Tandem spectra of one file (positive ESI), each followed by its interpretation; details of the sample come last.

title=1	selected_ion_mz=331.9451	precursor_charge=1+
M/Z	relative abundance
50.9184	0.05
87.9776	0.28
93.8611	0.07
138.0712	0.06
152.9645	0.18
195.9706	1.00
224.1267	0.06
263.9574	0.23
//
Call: Reads as inorganic or metal-containing ion. Confidence 0.80. Retention time: 328 s.

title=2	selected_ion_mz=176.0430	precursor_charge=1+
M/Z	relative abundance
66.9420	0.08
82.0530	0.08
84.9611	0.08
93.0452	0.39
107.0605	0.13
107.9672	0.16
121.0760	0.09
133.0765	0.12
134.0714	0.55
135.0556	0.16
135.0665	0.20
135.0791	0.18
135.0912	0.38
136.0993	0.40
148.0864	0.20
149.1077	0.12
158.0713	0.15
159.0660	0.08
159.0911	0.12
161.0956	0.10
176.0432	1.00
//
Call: By mass alone: 107.0605 C6H7N2+, 93.0452 C5H5N2+. Retention time: 345 s.

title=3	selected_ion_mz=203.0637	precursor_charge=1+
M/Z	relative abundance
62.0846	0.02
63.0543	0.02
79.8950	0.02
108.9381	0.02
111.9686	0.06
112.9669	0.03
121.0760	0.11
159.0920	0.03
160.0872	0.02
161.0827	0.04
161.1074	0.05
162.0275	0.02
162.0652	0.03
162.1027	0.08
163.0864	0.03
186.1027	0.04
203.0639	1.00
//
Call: No confident match or formula. Retention time: 345 s.

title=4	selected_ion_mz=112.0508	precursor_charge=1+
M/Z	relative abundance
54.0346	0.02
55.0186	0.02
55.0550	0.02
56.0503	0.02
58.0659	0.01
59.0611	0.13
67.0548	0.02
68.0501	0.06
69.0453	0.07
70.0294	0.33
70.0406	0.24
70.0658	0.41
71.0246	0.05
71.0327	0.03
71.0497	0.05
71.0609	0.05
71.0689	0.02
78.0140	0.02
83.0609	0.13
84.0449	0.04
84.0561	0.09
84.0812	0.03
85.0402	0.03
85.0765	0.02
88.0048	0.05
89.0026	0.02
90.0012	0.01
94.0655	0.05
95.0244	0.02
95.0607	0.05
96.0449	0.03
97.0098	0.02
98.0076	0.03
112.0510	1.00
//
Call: C4H6N3O+; most likely C4H5N3O as [M+H]+. No structure assigned. Retention time: 347 s.

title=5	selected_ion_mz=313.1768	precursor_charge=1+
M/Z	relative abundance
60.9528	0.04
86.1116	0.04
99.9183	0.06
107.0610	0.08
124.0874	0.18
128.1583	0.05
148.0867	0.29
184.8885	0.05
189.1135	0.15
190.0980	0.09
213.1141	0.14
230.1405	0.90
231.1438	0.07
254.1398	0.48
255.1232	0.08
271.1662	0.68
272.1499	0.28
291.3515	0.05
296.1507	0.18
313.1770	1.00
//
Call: Best ion formula, uncertain: C16H21N6O+. This ion alone may not settle the call. Confidence 0.86. Retention time: 353 s.
Assigned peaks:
  313.1770 C16H21N6O+ (precursor)
  296.1507 C16H18N5O+ loss of NH3
  254.1398 C14H16N5+ loss of C2H5NO
  230.1405 C12H16N5+ loss of C4H5NO
  213.1141 C12H13N4+
  190.0980 C10H12N3O+
  189.1135 C10H13N4+
  148.0867 C8H10N3+
  124.0874 C6H10N3+
  107.0610 C6H7N2+

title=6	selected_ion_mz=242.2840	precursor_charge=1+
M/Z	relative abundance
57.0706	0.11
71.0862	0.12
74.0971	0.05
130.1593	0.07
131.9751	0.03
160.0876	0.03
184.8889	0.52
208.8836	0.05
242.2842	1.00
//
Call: The ion is C16H36N+. Retention time: 354 s.

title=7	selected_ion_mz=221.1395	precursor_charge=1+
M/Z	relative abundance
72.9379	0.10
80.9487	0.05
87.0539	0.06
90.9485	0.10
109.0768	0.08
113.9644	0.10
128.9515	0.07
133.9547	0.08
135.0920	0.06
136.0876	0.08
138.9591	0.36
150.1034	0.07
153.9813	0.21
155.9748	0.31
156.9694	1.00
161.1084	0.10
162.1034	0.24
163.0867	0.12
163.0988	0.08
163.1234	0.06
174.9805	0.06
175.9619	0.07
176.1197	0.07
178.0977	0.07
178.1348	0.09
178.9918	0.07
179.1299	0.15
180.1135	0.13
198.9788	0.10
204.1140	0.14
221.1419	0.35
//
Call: Precursor loses NH3 to 204.1140, C2H2O to 179.1299. By mass alone: 163.1234 C10H15N2+, 163.0988 C8H11N4+, 163.0867 C9H11N2O+, 162.1034 C9H12N3+, 150.1034 C8H12N3+, 136.0876 C7H10N3+, 135.0920 C8H11N2+. Retention time: 355 s.

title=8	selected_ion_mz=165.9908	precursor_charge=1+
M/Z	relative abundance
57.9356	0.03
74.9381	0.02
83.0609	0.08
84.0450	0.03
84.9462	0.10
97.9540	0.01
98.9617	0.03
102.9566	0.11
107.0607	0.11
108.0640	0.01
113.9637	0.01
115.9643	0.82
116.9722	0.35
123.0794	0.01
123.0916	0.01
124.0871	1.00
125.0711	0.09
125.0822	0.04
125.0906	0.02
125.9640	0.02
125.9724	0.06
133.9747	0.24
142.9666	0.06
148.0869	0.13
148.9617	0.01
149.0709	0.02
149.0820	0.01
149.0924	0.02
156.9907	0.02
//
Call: Reads as inorganic or metal-containing ion. Confidence 0.80. Retention time: 359 s.

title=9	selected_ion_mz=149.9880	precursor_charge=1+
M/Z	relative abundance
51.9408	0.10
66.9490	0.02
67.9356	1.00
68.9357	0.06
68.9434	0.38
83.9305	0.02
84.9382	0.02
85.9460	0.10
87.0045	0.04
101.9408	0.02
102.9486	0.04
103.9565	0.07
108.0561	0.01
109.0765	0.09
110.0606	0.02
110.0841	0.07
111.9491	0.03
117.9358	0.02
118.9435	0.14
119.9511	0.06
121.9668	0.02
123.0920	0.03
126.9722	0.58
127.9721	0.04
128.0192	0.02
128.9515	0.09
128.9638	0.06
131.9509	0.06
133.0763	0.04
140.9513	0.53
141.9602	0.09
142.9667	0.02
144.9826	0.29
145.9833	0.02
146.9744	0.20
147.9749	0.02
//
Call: Reads as inorganic or metal-containing ion. Confidence 0.80. Retention time: 360 s.

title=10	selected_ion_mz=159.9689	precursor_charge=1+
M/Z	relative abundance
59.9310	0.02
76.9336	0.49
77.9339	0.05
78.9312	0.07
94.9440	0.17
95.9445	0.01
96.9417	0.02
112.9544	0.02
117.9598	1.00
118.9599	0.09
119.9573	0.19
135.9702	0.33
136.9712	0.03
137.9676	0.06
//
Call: Reads as inorganic or metal-containing ion. Confidence 0.80. Retention time: 360 s.

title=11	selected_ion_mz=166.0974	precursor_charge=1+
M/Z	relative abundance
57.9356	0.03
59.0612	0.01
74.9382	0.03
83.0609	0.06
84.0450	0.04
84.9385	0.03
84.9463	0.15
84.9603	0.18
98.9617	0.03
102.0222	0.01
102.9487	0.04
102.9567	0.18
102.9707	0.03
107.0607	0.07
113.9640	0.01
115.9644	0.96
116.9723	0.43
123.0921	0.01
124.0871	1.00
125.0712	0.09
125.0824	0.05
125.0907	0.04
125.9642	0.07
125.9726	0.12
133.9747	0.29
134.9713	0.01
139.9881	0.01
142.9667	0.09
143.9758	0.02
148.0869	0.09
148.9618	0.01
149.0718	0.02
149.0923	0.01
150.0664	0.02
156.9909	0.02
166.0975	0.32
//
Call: The ion is C8H12N3O+. This scan alone may not settle the call. Much of the strong signal is not assigned to this ion. Retention time: 362 s.

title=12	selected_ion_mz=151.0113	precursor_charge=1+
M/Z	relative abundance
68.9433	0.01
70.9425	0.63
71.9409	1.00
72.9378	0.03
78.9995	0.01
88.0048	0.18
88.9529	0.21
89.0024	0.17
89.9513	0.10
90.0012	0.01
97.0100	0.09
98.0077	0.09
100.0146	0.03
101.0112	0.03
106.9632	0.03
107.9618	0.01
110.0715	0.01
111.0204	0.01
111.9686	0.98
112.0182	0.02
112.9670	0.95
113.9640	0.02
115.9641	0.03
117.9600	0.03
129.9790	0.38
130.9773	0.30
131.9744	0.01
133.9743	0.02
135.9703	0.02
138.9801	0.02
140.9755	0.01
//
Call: Reads as inorganic or metal-containing ion. Confidence 0.65. Retention time: 363 s.

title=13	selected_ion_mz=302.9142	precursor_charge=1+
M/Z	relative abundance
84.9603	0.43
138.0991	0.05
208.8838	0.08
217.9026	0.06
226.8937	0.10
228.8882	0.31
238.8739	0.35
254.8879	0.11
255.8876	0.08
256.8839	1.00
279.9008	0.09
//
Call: Reads as inorganic or metal-containing ion. Confidence 0.80. Retention time: 367 s.

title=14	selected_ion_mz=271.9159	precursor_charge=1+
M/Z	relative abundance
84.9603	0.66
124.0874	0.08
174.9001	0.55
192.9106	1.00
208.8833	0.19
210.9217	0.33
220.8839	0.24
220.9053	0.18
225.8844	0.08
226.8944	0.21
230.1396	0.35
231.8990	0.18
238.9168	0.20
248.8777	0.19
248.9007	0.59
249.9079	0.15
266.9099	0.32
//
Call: Reads as inorganic or metal-containing ion. Confidence 0.80. Retention time: 370 s.

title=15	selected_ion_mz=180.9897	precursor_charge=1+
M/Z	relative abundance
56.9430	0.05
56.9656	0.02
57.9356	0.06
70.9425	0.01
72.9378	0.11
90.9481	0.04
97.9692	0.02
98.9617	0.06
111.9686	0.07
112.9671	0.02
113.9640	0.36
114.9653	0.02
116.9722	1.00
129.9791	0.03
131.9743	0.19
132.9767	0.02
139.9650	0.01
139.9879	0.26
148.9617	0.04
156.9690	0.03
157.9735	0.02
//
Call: Reads as inorganic or metal-containing ion. Confidence 0.80. Retention time: 371 s.

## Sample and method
Acquired on: Q Exactive
Study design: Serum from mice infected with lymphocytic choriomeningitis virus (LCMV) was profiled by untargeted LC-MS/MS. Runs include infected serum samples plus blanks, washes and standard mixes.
Method: C18 RP UHPLC, Q Exactive, positive mode
Run type: blank
Project: Lab Serum Samples 11122019
MassIVE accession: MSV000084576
